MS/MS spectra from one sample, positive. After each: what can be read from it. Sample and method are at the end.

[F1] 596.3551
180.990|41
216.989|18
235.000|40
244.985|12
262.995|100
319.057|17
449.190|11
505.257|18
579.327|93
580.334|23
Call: Ion formula probably C28H55NO10P+. RT 7.5 min.
Peak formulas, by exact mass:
579.327: C28H52O10P+
319.057: C12H16O8P+
262.995: C8H8O8P+
244.985: C8H6O7P+
235.000: C7H8O7P+
216.989: C7H6O6P+
180.990: C4H6O6P+

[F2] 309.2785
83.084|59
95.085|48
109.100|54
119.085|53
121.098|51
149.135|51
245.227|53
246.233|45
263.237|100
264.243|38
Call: Likely the lipid FA 18:2 ethyl ester (C20H36O2, [M+H]+). Much of the strong signal is not assigned to this ion. RT 7.5 min.

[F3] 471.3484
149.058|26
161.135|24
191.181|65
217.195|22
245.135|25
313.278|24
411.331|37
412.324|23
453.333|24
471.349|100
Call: Ion formula probably C30H47O4+. This scan alone may not settle the call. RT 7.3 min.

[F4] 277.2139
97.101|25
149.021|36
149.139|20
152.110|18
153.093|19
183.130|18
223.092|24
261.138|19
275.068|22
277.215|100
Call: The ion is C16H30NaO2+. Another ion of the same compound would help confirm this. Much of the strong signal is not assigned to this ion. RT 7.2 min.

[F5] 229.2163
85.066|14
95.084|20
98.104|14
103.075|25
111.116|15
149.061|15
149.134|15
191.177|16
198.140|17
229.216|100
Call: C14H29O2+; most likely C14H28O2 as [M+H]+. No structure assigned. RT 7.1 min.

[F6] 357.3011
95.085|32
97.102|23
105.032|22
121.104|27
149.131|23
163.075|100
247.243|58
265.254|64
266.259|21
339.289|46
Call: The ion is C21H41O4+. RT 7.4 min.

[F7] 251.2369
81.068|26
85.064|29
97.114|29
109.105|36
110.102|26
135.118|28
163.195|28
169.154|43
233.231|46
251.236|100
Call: Ion formula probably C17H31O+. Much of the strong signal is not assigned to this ion. RT 7.6 min.

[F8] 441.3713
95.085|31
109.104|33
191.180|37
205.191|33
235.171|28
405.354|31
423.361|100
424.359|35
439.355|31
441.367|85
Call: Losses from the precursor: H2O to 423.361. Fragments with one fitting formula: 95.085 C7H11+. RT 7.7 min.

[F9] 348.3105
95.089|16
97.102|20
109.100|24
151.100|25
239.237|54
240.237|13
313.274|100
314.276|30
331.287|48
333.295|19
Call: The ion is C19H42NO4+. RT 7.3 min.

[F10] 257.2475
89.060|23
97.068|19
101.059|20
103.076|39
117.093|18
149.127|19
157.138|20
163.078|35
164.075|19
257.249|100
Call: Ion formula probably C16H33O2+. Much of the strong signal is not assigned to this ion. RT 7.6 min.

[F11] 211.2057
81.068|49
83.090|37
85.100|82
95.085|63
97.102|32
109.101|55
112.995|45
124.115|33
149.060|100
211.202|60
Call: Fragments with one fitting formula: 109.101 C8H13+, 95.085 C7H11+. RT 7.1 min.

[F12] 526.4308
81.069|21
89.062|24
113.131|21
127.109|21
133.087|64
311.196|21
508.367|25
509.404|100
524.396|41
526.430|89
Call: Losses from the precursor: NH3 to 509.404. Fragments with one fitting formula: 133.087 C6H13O3+, 81.069 C6H9+. Commonly read as 133.087 (polyethylene glycol unit), though other structures fit. RT 7.2 min.

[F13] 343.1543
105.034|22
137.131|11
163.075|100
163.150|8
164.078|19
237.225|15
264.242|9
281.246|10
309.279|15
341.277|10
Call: [M+H]+ of C20H22O5; probably Di(propylene glycol) dibenzoate, CC(COCC(C)OC(=O)c1ccccc1)OC(=O)c1ccccc1 or a near isomer. RT 7.3 min.
Peak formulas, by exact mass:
163.075: C10H11O2+
105.034: C7H5O+
Structure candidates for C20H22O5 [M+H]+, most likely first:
Di(propylene glycol) dibenzoate, CC(COCC(C)OC(=O)c1ccccc1)OC(=O)c1ccccc1: 0.43
3-(3-benzoyloxypropoxy)propyl benzoate, O=C(OCCCOCCCOC(=O)c1ccccc1)c1ccccc1: 0.08
2-(2-benzoyloxypropoxy)propyl benzoate, CC(COC(=O)c1ccccc1)OCC(C)OC(=O)c1ccccc1: 0.06
other: 0.43

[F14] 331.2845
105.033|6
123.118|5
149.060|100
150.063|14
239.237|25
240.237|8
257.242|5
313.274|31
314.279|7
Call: Ion formula probably C19H39O4+. This scan alone may not settle the call. RT 7.3 min.

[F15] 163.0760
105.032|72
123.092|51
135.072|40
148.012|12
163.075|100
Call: The ion is C10H11O2+. This scan alone may not settle the call. Much of the strong signal is not assigned to this ion. RT 7.6 min.

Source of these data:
Organism or sample type: Homo sapiens
MS platform: maXis
Preparation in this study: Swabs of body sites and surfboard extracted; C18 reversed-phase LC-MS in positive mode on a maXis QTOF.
This injection: method: C18 reversed phase, positive mode, maXis; material: skin swab: Head
Project: Surferbiome Ireland
Repository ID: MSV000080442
